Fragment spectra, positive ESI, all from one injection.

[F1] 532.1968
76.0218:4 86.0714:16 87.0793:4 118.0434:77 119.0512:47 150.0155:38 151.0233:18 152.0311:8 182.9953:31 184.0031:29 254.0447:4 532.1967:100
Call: Ranked ion formulas (unconfirmed): C22H34N3O10S+ 0.28. Eluted at 3.6 min.

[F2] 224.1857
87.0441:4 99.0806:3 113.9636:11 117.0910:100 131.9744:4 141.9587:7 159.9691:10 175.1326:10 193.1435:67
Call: Likely formula C10H22O4 ([M+NH4]+, ion C10H26NO4+). Likely class: Organooxygen compounds. Eluted at 2.1 min.
Assigned peaks: 117.0910 C6H13O2+; 175.1326 C9H19O3+ (CH7NO lost); 193.1435 C9H21O4+ (CH5N lost)

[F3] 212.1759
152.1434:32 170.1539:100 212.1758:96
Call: Likely formula C11H21N3O ([M+H]+, ion C11H22N3O+). Eluted at 2.9 min.
Assigned peaks: 152.1434 C10H18N+ (CH4N2O lost); 170.1539 C10H20NO+ (CH2N2 lost); 212.1758 precursor

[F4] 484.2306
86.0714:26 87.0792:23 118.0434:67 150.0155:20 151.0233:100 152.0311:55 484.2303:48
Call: Ranked ion formulas (unconfirmed): C23H38N3O4S2+ 0.19. Eluted at 3.8 min.

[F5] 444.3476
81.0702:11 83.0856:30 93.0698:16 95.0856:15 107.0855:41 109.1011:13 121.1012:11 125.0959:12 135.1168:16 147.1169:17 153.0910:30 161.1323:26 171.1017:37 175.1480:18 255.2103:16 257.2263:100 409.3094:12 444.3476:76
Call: Best ion formula, uncertain: C28H46NO3+. Eluted at 3.8 min.
Assigned peaks: 81.0702 C6H9+; 83.0856 C6H11+; 93.0698 C7H9+; 95.0856 C7H11+; 107.0855 C8H11+; 109.1011 C8H13+; 121.1012 C9H13+; 125.0959 C8H13O+; 135.1168 C10H15+; 147.1169 C11H15+; 153.0910 C9H13O2+; 161.1323 C12H17+; 171.1017 C9H15O3+; 175.1480 C13H19+; 255.2103 C19H27+; 257.2263 C19H29+; 409.3094 C28H41O2+ (H2O + NH3 lost); 444.3476 precursor

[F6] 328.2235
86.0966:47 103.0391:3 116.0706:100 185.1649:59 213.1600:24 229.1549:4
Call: [M+H]+ of C16H29N3O4; a weak lead is Leu-Val-Pro, CC(C)CC(N)C(=O)NC(C(=O)N1CCCC1C(=O)O)C(C)C or something close to it. Likely class: Carboxylic acids and derivatives. Eluted at 2.1 min.
Chance of each structure for C16H29N3O4 [M+H]+: Ile-Val-Pro, CCC(C)C(N)C(=O)NC(C(=O)N1CCCC1C(=O)O)C(C)C: 0.10; Val-Ile-Pro, CCC(C)C(NC(=O)C(N)C(C)C)C(=O)N1CCCC1C(=O)O: 0.08; Leu-Val-Pro, CC(C)CC(N)C(=O)NC(C(=O)N1CCCC1C(=O)O)C(C)C: 0.06; Val-Leu-Pro, CC(C)CC(NC(=O)C(N)C(C)C)C(=O)N1CCCC1C(=O)O: 0.04; none of these: 0.72
Assigned peaks: 86.0966 C5H12N+; 116.0706 C5H10NO2+; 185.1649 C10H21N2O+; 213.1600 C11H21N2O2+

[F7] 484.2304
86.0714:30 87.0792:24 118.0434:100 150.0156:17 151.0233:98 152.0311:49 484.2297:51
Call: Ranked ion formulas (unconfirmed): C23H38N3O4S2+ 0.20. Eluted at 3.7 min.

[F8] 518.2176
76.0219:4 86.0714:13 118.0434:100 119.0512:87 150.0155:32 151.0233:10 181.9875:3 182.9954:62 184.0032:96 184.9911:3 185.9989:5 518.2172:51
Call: Ranked ion formulas (unconfirmed): C22H36N3O9S+ 0.17. Eluted at 4.1 min.

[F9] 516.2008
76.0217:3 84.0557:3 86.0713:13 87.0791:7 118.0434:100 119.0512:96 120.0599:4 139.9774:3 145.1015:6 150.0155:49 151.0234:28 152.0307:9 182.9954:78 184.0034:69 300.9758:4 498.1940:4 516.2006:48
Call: Fragments with one fitting formula: 145.1015 C11H13+. Ranked ion formulas (unconfirmed): C22H34N3O9S+ 0.15. Eluted at 3.6 min.

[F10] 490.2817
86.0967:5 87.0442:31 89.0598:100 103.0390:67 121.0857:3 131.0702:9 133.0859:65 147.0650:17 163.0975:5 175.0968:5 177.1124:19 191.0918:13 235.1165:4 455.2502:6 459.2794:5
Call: Fragments with one fitting formula: 103.0390 C4H7O3+, 89.0598 C4H9O2+, 87.0442 C4H7O2+. Possible markers: 89.0598 (polyethylene glycol unit). Ranked ion formulas (unconfirmed): C27H40NO7+ 0.35. Eluted at 2.5 min.

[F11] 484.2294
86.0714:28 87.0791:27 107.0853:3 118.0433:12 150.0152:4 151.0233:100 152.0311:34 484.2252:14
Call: Ranked ion formulas (unconfirmed): C22H34N3O9+ 0.48; C23H38N3O4S2+ 0.11. Eluted at 4.0 min.

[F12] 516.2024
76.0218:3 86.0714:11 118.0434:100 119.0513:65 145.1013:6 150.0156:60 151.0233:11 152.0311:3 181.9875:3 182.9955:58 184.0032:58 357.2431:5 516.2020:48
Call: Fragments with one fitting formula: 145.1013 C11H13+. Ranked ion formulas (unconfirmed): C22H34N3O9S+ 0.09. Eluted at 3.8 min.

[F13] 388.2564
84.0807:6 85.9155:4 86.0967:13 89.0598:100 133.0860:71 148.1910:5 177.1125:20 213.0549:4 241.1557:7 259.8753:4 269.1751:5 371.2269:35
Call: Likely Octaethylene glycol, OCCOCCOCCOCCOCCOCCOCCOCCO (C16H34O9, [M+NH4]+). Likely class: Organooxygen compounds. Eluted at 2.4 min.
Chance of each structure for C16H34O9 [M+NH4]+: Octaethylene glycol, OCCOCCOCCOCCOCCOCCOCCOCCO: 0.89; none of these: 0.11
Assigned peaks: 89.0598 C4H9O2+ (piece *CCOCCO); 133.0860 C6H13O3+ (piece *CCOCCOCCO); 177.1125 C8H17O4+ (piece *CCOCCOCCOCCO); 269.1751 C15H25O4+; 371.2269 C16H35O9+ (NH3 lost)

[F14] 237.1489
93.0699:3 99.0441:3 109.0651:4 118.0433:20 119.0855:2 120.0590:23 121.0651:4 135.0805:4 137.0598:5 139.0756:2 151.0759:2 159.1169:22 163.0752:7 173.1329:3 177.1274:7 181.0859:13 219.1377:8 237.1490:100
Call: Likely formula C14H20O3 ([M+H]+, ion C14H21O3+). Eluted at 3.2 min.
Assigned peaks: 93.0699 C7H9+; 99.0441 C5H7O2+; 109.0651 C7H9O+; 119.0855 C9H11+; 135.0805 C9H11O+; 137.0598 C8H9O2+; 139.0756 C8H11O2+ (C6H10O lost); 151.0759 C9H11O2+ (C5H10O lost); 159.1169 C12H15+ (C2H6O3 lost); 163.0752 C10H11O2+ (C4H10O lost); 173.1329 C13H17+ (CH2O2 + H2O lost); 177.1274 C12H17O+ (C2H4O2 lost); 181.0859 C10H13O3+ (C4H8 lost); 219.1377 C14H19O2+ (H2O lost); 237.1490 precursor

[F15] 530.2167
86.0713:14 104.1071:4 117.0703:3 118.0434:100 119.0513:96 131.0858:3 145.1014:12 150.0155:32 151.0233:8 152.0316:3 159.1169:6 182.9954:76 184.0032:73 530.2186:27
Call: Fragments with one fitting formula: 159.1169 C12H15+, 145.1014 C11H13+. Eluted at 4.1 min.

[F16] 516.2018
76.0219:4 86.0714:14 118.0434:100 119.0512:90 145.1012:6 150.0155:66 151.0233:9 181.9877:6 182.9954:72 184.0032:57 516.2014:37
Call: Fragments with one fitting formula: 145.1012 C11H13+. Ranked ion formulas (unconfirmed): C22H34N3O9S+ 0.17. Eluted at 3.7 min.

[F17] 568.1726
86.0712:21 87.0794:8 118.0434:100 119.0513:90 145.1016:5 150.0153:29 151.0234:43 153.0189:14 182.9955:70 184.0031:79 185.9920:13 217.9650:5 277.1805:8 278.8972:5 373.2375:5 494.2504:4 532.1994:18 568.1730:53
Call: Ranked ion formulas (unconfirmed): C26H31N3NaO8S+ 0.11. Eluted at 3.6 min.

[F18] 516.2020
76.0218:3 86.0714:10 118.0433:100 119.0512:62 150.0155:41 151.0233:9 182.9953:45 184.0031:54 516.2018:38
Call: Ranked ion formulas (unconfirmed): C22H34N3O9S+ 0.14. Eluted at 3.9 min.

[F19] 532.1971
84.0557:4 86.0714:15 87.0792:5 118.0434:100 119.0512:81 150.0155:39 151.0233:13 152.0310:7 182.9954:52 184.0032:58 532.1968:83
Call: Ranked ion formulas (unconfirmed): C22H34N3O10S+ 0.21. Eluted at 3.6 min.

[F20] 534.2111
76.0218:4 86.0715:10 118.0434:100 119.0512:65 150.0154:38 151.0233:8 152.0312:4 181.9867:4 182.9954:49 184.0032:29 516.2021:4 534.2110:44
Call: Ranked ion formulas (unconfirmed): C22H36N3O10S+ 0.15. Eluted at 3.3 min.

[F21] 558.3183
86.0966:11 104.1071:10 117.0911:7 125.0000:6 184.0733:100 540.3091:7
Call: A weak lead: LPC 20:5;O, C28H48NO8P, [M+H]+. Eluted at 4.0 min.
Assigned peaks: 86.0966 C5H12N+; 104.1071 C5H14NO+; 117.0911 C6H13O2+; 125.0000 C2H6O4P+; 184.0733 C5H15NO4P+; 540.3091 C28H47NO7P+ (H2O lost)

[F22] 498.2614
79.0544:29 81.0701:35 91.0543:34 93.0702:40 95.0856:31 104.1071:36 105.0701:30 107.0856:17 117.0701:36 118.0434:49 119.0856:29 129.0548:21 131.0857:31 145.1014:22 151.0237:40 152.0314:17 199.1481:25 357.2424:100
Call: Best ion formula, uncertain: C25H41NO7P+. Eluted at 3.9 min.
Assigned peaks: 79.0544 C6H7+; 81.0701 C6H9+; 91.0543 C7H7+; 93.0702 C7H9+; 95.0856 C7H11+; 104.1071 C5H14NO+; 105.0701 C8H9+; 107.0856 C8H11+; 117.0701 C9H9+; 119.0856 C9H11+; 129.0548 C6H9O3+; 131.0857 C10H11+; 145.1014 C11H13+; 199.1481 C15H19+; 357.2424 C23H33O3+

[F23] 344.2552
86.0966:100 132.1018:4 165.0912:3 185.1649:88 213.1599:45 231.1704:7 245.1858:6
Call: [M+H]+ of C17H33N3O4; a weak lead is Val-Leu-Ile, CCC(C)C(NC(=O)C(CC(C)C)NC(=O)C(N)C(C)C)C(=O)O or something close to it. Likely class: Polypeptides. Eluted at 2.6 min.
Assigned peaks: 86.0966 C5H12N+; 185.1649 C10H21N2O+; 213.1599 C11H21N2O2+; 231.1704 C11H23N2O3+; 245.1858 C12H25N2O3+ (C5H9NO lost)

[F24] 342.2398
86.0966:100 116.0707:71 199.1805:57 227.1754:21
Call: [M+H]+ of C17H31N3O4; a weak lead is Leu-Ile-Pro, CCC(C)C(NC(=O)C(N)CC(C)C)C(=O)N1CCCC1C(=O)O or something close to it. Eluted at 2.3 min.
Chance of each structure for C17H31N3O4 [M+H]+: Ile-Ile-Pro, CCC(C)C(N)C(=O)NC(C(=O)N1CCCC1C(=O)O)C(C)CC: 0.10; Leu-Leu-Pro, CC(C)CC(N)C(=O)NC(CC(C)C)C(=O)N1CCCC1C(=O)O: 0.06; Leu-Ile-Pro, CCC(C)C(NC(=O)C(N)CC(C)C)C(=O)N1CCCC1C(=O)O: 0.05; Ile-Leu-Pro, CCC(C)C(N)C(=O)NC(CC(C)C)C(=O)N1CCCC1C(=O)O: 0.05; none of these: 0.74
Assigned peaks: 86.0966 C5H12N+; 116.0707 C5H10NO2+; 199.1805 C11H23N2O+; 227.1754 C12H23N2O2+

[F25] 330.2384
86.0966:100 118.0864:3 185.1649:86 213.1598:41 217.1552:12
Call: [M+H]+ of C16H31N3O4; a weak lead is Ile-Val-Val, CCC(C)C(N)C(=O)NC(C(=O)NC(C(=O)O)C(C)C)C(C)C or something close to it. Likely class: Polypeptides. Eluted at 2.3 min.
Chance of each structure for C16H31N3O4 [M+H]+: Ile-Val-Val, CCC(C)C(N)C(=O)NC(C(=O)NC(C(=O)O)C(C)C)C(C)C: 0.22; Leu-Val-Val, CC(C)CC(N)C(=O)NC(C(=O)NC(C(=O)O)C(C)C)C(C)C: 0.19; Val-Leu-Val, CC(C)CC(NC(=O)C(N)C(C)C)C(=O)NC(C(=O)O)C(C)C: 0.03; none of these: 0.56
Assigned peaks: 86.0966 C5H12N+; 185.1649 C10H21N2O+; 213.1598 C11H21N2O2+; 217.1552 C10H21N2O3+

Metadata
Organism: Tunicata
Mass spectrometer: Q Exactive
Preparation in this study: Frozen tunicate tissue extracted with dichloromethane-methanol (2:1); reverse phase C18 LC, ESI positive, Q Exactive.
This injection: material: tunicate tissue; strain: Didemnum sp - Black and cream patch; method: C18 reverse phase, ESI positive, Q Exactive; extract: dichloromethane-methanol (2:1)
Title: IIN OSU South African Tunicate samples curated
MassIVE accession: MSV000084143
